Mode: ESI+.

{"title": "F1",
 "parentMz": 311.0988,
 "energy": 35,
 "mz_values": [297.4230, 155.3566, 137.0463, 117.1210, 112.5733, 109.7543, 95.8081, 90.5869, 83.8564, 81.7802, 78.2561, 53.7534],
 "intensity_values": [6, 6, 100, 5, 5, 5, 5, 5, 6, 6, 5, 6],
 "label": ["", "", "C5H5N4O+", "", "", "", "", "", "", "", "", ""]}
Call: Likely formula C12H14N4O6 ([M+H]+, ion C12H15N4O6+). Likely class: Purine nucleosides. This scan alone may not settle the call. RT = 138 s.
Chance of each structure for C12H14N4O6 [M+H]+: CC(=O)OCC1OC(n2cnc3c(=O)[nH]cnc32)C(O)C1O 0.25 | other 0.75

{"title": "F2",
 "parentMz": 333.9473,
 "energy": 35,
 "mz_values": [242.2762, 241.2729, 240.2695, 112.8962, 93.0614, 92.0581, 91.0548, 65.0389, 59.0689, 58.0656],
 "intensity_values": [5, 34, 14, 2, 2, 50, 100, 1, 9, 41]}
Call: Low-mass fragments fit 91.0548 C7H7+, 58.0656 C3H8N+. Possible markers: 91.0548 (benzyl or tropylium). No confident formula. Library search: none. The spectrum may be mixed. RT = 139 s

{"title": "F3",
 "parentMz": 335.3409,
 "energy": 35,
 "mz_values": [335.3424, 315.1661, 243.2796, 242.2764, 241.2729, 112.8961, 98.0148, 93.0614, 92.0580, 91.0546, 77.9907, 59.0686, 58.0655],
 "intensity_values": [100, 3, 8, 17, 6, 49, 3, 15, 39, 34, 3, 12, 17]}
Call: Tentative composition C22H43N2+. This ion alone may not settle the call. RT = 140 s

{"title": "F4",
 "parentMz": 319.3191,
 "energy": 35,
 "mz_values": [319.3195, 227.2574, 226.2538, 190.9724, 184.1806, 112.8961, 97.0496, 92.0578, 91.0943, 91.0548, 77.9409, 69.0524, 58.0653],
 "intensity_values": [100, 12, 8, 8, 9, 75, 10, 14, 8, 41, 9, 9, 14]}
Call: Composition C22H40N+; not identified further. What was isolated is the M+1 isotope of that ion. RT = 144 s

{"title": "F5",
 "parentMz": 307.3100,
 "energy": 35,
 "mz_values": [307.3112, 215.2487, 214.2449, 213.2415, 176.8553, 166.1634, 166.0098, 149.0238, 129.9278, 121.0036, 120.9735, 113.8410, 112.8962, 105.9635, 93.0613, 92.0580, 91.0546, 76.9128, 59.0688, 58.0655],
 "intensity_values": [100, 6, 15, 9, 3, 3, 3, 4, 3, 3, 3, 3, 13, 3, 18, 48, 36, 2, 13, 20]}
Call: Low-mass fragments fit 91.0546 C7H7+, 58.0655 C3H8N+. Possible markers: 91.0546 (benzyl or tropylium). No confident formula. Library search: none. RT = 145 s

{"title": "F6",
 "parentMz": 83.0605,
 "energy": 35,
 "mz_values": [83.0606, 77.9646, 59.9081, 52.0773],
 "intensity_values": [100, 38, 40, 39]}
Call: Tentative composition C4H7N2+. Much of the strong signal is not assigned to this ion. RT = 146 s

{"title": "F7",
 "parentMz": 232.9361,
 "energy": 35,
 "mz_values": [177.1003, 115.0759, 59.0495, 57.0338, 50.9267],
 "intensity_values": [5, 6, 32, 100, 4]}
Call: Formula candidates: C8H7BrClO+ (71% of fragment height). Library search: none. The spectrum may be mixed. RT = 154 s

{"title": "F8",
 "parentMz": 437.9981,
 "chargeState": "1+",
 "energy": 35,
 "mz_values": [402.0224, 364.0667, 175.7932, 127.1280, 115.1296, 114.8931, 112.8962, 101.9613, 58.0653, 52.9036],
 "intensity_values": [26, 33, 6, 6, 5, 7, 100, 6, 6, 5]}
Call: Precursor loses HCl to 402.0224. Low-mass fragments fit 58.0653 C3H8N+. No confident formula. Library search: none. RT = 160 s

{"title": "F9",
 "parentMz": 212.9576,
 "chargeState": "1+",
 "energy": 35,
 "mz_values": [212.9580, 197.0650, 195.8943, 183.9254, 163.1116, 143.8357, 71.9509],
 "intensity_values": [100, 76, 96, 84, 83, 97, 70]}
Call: Likely inorganic or metal-containing ion. RT = 164 s

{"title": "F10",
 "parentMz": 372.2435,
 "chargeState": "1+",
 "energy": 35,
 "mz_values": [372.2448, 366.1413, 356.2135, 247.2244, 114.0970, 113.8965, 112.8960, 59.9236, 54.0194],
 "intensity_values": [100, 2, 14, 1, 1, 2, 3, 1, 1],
 "label": ["C25H30N3+ precursor", "", "C24H26N3+ loss of CH4", "", "", "", "", "", ""]}
Call: [M]+ of C25H30N3; best candidate, uncertain: Gentian violet cation, CN(C)c1ccc(C(=C2C=CC(=[N+](C)C)C=C2)c2ccc(N(C)C)cc2)cc1. Likely class: Diazanaphthalenes. RT = 174 s.
Chance of each structure for C25H30N3 [M]+: Gentian violet cation, CN(C)c1ccc(C(=C2C=CC(=[N+](C)C)C=C2)c2ccc(N(C)C)cc2)cc1 0.65 | other 0.35

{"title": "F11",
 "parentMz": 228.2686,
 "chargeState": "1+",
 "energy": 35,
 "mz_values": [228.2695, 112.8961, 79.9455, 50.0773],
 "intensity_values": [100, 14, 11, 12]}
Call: Tentative composition C15H34N+. RT = 181 s

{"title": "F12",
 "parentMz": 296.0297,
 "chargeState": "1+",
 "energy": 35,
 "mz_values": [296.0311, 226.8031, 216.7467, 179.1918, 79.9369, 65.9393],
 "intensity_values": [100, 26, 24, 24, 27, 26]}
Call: Likely inorganic or metal-containing ion. RT = 186 s

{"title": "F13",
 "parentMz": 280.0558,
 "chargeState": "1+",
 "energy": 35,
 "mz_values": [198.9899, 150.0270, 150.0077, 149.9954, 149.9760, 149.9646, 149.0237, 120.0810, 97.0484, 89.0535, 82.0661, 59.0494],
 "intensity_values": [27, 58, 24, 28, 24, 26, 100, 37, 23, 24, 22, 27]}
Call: Low-mass fragments fit 59.0494 C3H7O+. No confident formula. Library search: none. RT = 188 s

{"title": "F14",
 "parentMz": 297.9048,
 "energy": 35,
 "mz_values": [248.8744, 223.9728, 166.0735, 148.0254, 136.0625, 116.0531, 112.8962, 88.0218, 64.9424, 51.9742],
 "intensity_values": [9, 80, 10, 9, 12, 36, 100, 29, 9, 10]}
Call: No confident formula. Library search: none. RT = 191 s

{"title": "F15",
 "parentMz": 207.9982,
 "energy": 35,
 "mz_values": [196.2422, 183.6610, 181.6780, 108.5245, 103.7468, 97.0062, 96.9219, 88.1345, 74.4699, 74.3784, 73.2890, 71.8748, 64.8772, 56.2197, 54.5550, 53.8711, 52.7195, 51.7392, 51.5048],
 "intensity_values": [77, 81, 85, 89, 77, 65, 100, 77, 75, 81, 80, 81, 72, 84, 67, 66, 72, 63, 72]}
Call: Tentative composition C3H8NNaO6P+. Much of the strong signal is not assigned to this ion. RT = 193 s

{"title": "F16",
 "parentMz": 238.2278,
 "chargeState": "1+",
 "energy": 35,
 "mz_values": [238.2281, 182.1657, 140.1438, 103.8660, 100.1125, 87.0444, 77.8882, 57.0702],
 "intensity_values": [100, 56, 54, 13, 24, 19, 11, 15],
 "label": ["C14H28N3+ precursor", "C10H20N3+ loss of C4H8", "C9H18N+ loss of C5H10N2", "", "C6H14N+", "", "", "C4H9+"]}
Call: Likely formula C14H27N3 ([M+H]+, ion C14H28N3+). RT = 195 s

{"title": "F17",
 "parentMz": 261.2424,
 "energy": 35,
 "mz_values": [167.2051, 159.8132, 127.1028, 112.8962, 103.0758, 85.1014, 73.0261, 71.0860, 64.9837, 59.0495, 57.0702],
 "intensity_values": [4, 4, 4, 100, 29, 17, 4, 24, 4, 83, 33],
 "label": ["", "", "", "", "C5H11O2+", "C6H13+", "", "C5H11+", "", "C3H7O+", "C4H9+"]}
Call: Likely formula C15H32O3 ([M+H]+, ion C15H33O3+). Likely class: Organooxygen compounds. RT = 200 s.
Chance of each structure for C15H32O3 [M+H]+: 1-[2-(2-methoxyethoxy)ethoxy]decane, CCCCCCCCCCOCCOCCOC 0.45 | other 0.55

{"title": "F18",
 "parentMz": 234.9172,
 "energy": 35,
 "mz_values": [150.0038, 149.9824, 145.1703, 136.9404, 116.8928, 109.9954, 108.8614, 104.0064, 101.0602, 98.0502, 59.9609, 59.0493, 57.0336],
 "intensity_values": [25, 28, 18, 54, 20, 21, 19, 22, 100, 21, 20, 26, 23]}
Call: Precursor loses H3PO4 to 136.9404. No confident formula. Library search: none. The spectrum may be mixed. RT = 204 s

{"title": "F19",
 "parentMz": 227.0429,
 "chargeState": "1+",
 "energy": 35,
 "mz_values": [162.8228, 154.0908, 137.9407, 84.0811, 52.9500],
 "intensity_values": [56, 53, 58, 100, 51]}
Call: Tentative composition C7H12KN2O4+. This ion alone may not settle the call. Much of the strong signal is not assigned to this ion. RT = 230 s

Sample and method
Organism: Vibrio cholerae
Mass spectrometer: Thermo Fusion Orbitrap
Material: bacterial cells
Genotype: wild type
Method: hilic pos
Strain: N16961 background
Run details: sample source: Bacterial origin
Study: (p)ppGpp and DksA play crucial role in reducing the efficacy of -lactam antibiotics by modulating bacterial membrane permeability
